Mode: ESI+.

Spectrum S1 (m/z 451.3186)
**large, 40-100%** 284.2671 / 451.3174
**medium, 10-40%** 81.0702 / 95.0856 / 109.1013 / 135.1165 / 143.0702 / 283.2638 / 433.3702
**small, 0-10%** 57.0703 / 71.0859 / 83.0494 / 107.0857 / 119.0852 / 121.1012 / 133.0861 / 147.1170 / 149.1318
Small ions: 143.0702 C7H11O3+, 135.1165 C10H15+, 109.1013 C8H13+, 95.0856 C7H11+, 81.0702 C6H9+. No formula scored well. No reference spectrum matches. It comes off at 401 s.

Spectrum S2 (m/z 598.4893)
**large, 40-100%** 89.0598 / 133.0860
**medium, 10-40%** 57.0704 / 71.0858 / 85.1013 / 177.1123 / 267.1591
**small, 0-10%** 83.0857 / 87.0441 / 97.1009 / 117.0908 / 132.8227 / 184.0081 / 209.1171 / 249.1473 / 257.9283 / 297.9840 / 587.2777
[M+NH4]+ of C31H64O9; a weak lead is CCCCCCCCCCCCCCCOCCOCCOCCOCCOCCOCCOCCOCCO or something close to it. Estimated probability 0.62. It comes off at 401 s.
Possible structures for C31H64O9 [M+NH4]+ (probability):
- 62% CCCCCCCCCCCCCCCOCCOCCOCCOCCOCCOCCOCCOCCO
- 38% something else

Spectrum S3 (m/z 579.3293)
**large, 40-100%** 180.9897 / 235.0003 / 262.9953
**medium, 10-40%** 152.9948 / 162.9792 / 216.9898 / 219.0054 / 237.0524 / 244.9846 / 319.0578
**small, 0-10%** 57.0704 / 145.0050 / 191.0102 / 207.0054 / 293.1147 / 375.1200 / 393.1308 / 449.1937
Ion formula probably C28H52O10P+. Estimated probability 0.67. It comes off at 389 s.

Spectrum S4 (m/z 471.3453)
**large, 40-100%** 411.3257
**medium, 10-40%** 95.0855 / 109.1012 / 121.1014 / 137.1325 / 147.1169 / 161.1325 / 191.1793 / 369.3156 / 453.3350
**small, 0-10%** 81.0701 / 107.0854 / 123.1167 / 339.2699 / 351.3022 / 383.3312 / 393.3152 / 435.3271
Neutral losses: H2O to 453.3350, C2H4O2 to 411.3257. Ion formula probably C28H48NaO4+. A better scan would help confirm this. Estimated probability 0.86. It comes off at 383 s.
Possible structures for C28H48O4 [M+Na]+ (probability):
- 15% Typhasterol, CC(C)C(C)C(O)C(O)C(C)C1CCC2C3CC(=O)C4CC(O)CCC4(C)C3CCC12C
- 85% something else

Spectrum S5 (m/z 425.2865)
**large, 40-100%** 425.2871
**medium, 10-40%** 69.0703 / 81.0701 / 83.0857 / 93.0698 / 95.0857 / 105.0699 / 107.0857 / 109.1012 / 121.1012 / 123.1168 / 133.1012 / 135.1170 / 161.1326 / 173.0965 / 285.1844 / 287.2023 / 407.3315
Small ions: 133.1012 C10H13+, 121.1012 C9H13+, 109.1012 C8H13+, 95.0857 C7H11+, 69.0703 C5H9+. No formula scored well. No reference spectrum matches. It comes off at 388 s.

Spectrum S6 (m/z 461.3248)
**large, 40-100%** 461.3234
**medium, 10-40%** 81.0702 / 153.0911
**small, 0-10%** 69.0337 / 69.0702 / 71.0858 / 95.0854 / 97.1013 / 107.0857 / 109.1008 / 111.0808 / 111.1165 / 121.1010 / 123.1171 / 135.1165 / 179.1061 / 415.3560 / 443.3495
Small ions: 97.1013 C7H13+, 95.0854 C7H11+, 81.0702 C6H9+, 69.0702 C5H9+, 69.0337 C4H5O+. Tentative formulas, best first: C28H45O5+, score 0.30. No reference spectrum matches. It comes off at 380 s.

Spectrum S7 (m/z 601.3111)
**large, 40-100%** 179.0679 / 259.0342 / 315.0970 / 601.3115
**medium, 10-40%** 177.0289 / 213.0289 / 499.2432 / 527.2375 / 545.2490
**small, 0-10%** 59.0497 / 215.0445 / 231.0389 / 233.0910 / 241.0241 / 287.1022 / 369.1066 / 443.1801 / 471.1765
Neutral losses: C4H8 to 545.2490. Likely formula C28H51O10P ([M+Na]+, ion C28H51NaO10P+). Estimated probability 0.82. It comes off at 389 s.

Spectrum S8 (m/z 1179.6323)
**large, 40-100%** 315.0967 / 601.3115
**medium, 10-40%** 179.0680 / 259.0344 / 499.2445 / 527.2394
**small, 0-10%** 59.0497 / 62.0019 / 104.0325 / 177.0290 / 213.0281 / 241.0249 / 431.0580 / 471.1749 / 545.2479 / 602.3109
Likely formula C28H51O10P ([2M+Na]+, ion C56H102NaO20P2+). Another ion of the same compound would help confirm this. Estimated probability 0.79. It comes off at 390 s.

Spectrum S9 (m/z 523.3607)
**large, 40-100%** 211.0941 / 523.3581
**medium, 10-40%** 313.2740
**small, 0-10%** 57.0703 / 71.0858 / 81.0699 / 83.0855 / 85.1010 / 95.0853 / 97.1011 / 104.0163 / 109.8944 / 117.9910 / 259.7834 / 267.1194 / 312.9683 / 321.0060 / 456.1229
Ion formula probably C28H52NaO7+. It comes off at 406 s.

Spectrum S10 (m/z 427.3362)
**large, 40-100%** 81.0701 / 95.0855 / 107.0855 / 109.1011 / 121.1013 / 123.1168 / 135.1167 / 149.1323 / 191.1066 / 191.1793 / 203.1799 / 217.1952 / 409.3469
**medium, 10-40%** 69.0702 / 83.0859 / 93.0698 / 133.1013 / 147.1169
Small ions: 123.1168 C9H15+, 121.1013 C9H13+, 109.1011 C8H13+, 95.0855 C7H11+, 81.0701 C6H9+. Tentative formulas, best first: C32H43+, score 0.67. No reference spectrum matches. It comes off at 406 s.

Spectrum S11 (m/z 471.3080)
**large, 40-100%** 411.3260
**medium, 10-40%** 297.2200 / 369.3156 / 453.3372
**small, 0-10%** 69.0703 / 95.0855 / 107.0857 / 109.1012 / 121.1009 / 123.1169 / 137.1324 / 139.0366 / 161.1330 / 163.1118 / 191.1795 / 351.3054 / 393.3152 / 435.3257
Ion formula probably C27H44NaO5+. The call may need more than this one scan. It comes off at 382 s.

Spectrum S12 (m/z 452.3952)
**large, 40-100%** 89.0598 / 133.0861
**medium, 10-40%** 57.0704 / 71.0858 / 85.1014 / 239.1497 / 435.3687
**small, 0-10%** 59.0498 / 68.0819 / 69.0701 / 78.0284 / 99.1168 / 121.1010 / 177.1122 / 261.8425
Neutral losses: NH3 to 435.3687. [M+NH4]+ of C24H50O6; a weak lead is CCCCCCCCCCCCCCOCCOCCOCCOCCOCCO or something close to it. Estimated probability 0.54. It comes off at 389 s.
Possible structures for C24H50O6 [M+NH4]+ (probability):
- 54% CCCCCCCCCCCCCCOCCOCCOCCOCCOCCO
- 46% something else

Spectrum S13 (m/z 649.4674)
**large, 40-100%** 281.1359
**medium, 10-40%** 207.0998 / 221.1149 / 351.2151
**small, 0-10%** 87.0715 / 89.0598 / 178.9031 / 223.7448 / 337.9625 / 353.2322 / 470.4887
Likely formula C36H66O8 ([M+Na]+, ion C36H66NaO8+). Likely class: Fatty Acyls. Estimated probability 0.89. It comes off at 393 s.
Possible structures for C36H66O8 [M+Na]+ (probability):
- 10% CCCCCC=CCC(O)C(O)CCCCCCCC(=O)OOOC(=O)CCCCCCCC=CCC(O)CCCCCC (in silico)
- 90% something else

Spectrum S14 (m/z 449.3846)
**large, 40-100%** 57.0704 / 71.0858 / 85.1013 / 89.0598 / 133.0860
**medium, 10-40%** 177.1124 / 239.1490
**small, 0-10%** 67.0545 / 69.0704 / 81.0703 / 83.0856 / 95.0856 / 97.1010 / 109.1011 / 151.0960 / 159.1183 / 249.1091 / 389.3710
[M+H]+ of C25H52O6; a weak lead is CCCCCCCCCCCCCCCOCCOCCOCCOCCOCCO or something close to it. Estimated probability 0.62. It comes off at 377 s.
Possible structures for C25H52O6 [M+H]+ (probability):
- 62% CCCCCCCCCCCCCCCOCCOCCOCCOCCOCCO
- 38% something else

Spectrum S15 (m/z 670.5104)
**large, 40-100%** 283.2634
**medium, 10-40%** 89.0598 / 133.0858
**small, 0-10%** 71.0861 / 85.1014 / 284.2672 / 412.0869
Likely CCCCCCCCCCCCCCCC(=O)OCCOCCOCCOCCOCCOCCOCCOCCOCCO or a close isomer (C34H68O11, [M+NH4]+). Estimated probability 0.74. It comes off at 397 s.
Possible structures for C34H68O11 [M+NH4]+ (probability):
- 74% CCCCCCCCCCCCCCCC(=O)OCCOCCOCCOCCOCCOCCOCCOCCOCCO
- 26% something else

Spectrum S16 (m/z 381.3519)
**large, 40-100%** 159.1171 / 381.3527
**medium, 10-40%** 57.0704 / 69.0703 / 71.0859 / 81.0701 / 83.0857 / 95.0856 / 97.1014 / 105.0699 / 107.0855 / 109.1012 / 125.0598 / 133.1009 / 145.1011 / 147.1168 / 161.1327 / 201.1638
Likely formula C28H48O2 ([M+H-2H2O]+, ion C28H45+). Estimated probability 0.81. It comes off at 404 s.

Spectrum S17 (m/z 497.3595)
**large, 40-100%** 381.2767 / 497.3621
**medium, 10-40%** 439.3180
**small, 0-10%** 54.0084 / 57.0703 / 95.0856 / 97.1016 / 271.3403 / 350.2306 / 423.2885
Small ions: 97.1016 C7H13+, 95.0856 C7H11+, 57.0703 C4H9+. Tentative formulas, best first: C25H54O7P+, score 0.46; C30H50NaO4+, score 0.29. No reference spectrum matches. It comes off at 412 s.

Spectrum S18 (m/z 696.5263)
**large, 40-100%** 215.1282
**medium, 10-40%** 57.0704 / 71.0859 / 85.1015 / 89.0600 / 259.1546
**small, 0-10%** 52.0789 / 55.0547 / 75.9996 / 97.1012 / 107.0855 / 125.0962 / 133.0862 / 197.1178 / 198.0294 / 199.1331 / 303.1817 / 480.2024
Likely formula C36H70O11 ([M+NH4]+, ion C36H74NO11+). Estimated probability 0.80. It comes off at 384 s.
Possible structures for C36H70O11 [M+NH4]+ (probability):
- 12% CCCCCCCCCCCCCOCCOCCOCCOCCOCCOCCOCCOC(=O)CCCCCCCC(=O)O (in silico)
- 88% something else

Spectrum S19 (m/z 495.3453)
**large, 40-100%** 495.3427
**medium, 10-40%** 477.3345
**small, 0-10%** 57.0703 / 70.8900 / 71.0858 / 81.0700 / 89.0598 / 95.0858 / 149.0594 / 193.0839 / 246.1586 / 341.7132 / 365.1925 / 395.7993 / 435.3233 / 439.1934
Neutral losses: H2O to 477.3345. Likely formula C30H48O4 ([M+Na]+, ion C30H48NaO4+). Estimated probability 0.88. It comes off at 379 s.
Possible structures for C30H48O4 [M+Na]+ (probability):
- 12% 27-Hydroxyisomangiferolic acid, CC(CCC=C(CO)C(=O)O)C1CCC2(C)C3CCC4C(C)(C)C(O)CCC45CC35CCC12C
- 7% CC(=CCCC(C)=CCCC1C(C)(O)CCC2C(C)(C)C(=O)CCC12C)CCC=C(C)C(=O)O
- 4% 3,22-Dihydroxycycloart-24-en-26-oic acid, CC(=CCC(O)C(C)C1CCC2(C)C3CCC4C(C)(C)C(O)CCC45CC35CCC12C)C(=O)O
- 77% something else

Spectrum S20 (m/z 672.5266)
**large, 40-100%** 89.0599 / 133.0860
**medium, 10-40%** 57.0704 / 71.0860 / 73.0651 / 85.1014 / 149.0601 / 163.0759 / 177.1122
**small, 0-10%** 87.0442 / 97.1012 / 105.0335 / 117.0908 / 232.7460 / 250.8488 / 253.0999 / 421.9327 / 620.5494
[M+NH4]+ of C34H70O11; a weak lead is CCCCCCCCCCCCCCOCCOCCOCCOCCOCCOCCOCCOCCOCCOCCO or something close to it. Likely class: Organooxygen compounds. Estimated probability 0.58. It comes off at 383 s.
Possible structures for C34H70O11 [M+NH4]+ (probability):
- 58% CCCCCCCCCCCCCCOCCOCCOCCOCCOCCOCCOCCOCCOCCOCCO
- 42% something else

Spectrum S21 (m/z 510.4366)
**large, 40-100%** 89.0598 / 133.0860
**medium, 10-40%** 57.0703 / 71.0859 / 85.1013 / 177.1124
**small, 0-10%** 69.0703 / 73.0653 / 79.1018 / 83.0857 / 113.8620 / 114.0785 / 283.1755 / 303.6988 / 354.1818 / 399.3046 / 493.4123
[M+NH4]+ of C27H56O7; a weak lead is CCCCCCCCCCCCCCCOCCOCCOCCOCCOCCOCCO or something close to it. Estimated probability 0.65. It comes off at 403 s.
Possible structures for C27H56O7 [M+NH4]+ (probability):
- 65% CCCCCCCCCCCCCCCOCCOCCOCCOCCOCCOCCO
- 35% something else

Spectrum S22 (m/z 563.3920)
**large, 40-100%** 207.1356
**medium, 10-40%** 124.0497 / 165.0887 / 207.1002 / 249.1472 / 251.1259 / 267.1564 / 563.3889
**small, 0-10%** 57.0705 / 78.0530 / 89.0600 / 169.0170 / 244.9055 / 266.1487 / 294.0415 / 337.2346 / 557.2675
No formula scored well. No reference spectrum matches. It comes off at 399 s.

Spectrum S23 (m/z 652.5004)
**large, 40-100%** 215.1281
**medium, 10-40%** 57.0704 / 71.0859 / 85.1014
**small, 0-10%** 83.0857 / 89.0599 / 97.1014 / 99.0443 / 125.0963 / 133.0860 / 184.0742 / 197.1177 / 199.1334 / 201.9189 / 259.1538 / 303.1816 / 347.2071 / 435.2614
Ion formula probably C34H70NO10+. Estimated probability 0.68. It comes off at 385 s.

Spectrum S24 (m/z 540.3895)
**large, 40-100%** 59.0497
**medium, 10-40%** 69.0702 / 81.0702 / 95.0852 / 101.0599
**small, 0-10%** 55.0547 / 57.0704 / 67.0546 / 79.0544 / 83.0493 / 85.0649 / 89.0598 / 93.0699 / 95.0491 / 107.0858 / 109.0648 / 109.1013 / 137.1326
Ion formula probably C30H54NO7+. The call may need more than this one scan. Estimated probability 0.55. It comes off at 388 s.

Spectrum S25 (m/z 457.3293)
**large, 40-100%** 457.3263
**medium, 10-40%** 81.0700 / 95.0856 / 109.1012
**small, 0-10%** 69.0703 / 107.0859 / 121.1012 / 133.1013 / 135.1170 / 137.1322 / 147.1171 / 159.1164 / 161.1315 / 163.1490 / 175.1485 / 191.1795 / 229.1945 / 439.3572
Small ions: 137.1322 C10H17+, 121.1012 C9H13+, 109.1012 C8H13+, 95.0856 C7H11+, 81.0700 C6H9+. No formula scored well. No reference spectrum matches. It comes off at 407 s.

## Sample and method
Organism: Homo sapiens
Mass spectrometer: Q Exactive
Time: day 4
Treatment: bacteriophage therapy with antibiotics
Material: skin swab
Method: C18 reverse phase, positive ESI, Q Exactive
Clinical group: Staphylococcus aureus device infection
Extract: ethanol-water (1:1)
Study: Bacteriophage
Tags: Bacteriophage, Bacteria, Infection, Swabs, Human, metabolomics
